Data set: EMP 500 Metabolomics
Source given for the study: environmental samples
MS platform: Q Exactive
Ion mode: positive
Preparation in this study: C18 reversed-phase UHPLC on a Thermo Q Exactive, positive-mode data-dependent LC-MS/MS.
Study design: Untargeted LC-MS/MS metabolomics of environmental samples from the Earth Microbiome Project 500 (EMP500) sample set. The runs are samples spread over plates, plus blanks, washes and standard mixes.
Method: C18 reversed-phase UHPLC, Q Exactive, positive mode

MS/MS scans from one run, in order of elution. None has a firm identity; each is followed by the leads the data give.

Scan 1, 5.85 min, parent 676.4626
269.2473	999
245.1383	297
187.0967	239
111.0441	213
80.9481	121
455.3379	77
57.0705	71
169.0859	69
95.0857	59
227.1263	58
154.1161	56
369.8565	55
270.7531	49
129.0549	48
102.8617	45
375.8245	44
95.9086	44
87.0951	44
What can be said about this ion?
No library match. Tentative formulas, best first: C35H66NO11+ (64% of fragment height). Small ions: 95.0857 C7H11+, 57.0705 C4H9+.

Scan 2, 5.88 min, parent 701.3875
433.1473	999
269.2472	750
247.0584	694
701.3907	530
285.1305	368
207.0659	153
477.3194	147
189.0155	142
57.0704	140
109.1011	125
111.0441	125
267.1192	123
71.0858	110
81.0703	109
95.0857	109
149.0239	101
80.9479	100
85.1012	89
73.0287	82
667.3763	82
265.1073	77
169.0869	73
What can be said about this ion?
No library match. Tentative formulas, best first: C41H51F2N4O4+ (96% of fragment height); C38H52F3N4O5+ (96% of fragment height). Small ions: 109.1011 C8H13+, 71.0858 C5H11+, 57.0704 C4H9+.

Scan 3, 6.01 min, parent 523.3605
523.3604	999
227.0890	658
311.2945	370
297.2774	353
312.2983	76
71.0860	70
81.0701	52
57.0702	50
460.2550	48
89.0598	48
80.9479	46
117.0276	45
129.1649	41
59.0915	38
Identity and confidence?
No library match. No formula scored well. Small ions: 81.0701 C6H9+, 71.0860 C5H11+, 57.0702 C4H9+.

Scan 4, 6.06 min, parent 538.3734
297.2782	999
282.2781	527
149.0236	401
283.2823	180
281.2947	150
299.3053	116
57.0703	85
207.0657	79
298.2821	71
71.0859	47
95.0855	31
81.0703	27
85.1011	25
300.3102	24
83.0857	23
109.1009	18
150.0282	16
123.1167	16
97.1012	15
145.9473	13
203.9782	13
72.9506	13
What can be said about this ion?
Ion formula probably C30H52NO7+. The call may need more than this one scan.

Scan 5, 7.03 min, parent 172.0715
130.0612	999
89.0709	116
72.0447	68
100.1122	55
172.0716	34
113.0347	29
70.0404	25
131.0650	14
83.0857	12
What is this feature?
C6H10N3O3+; most likely C6H9N3O3 as [M+H]+. No structure assigned. This scan alone may not settle the call.
Candidates for C6H9N3O3 [M+H]+, with the chance of each: CC(=O)NC1CNC(=O)NC1=O (in silico) (0.08) | N-(4-methyl-2,5-dioxoimidazolidin-4-yl)acetamide, CC(=O)NC1(C)NC(=O)NC1=O (0.08) | N-[(2,5-dioxoimidazolidin-4-yl)methyl]acetamide, CC(=O)NCC1NC(=O)NC1=O (0.06) | N-(3-methyl-2,5-dioxoimidazolidin-4-yl)acetamide, CC(=O)NC1C(=O)NC(=O)N1C (0.04) | other (0.74)

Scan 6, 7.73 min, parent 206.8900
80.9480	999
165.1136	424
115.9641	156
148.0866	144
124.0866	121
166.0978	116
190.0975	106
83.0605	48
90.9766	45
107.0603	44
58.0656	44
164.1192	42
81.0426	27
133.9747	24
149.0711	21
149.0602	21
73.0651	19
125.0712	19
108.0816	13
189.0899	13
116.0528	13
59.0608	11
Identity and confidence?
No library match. No formula scored well.
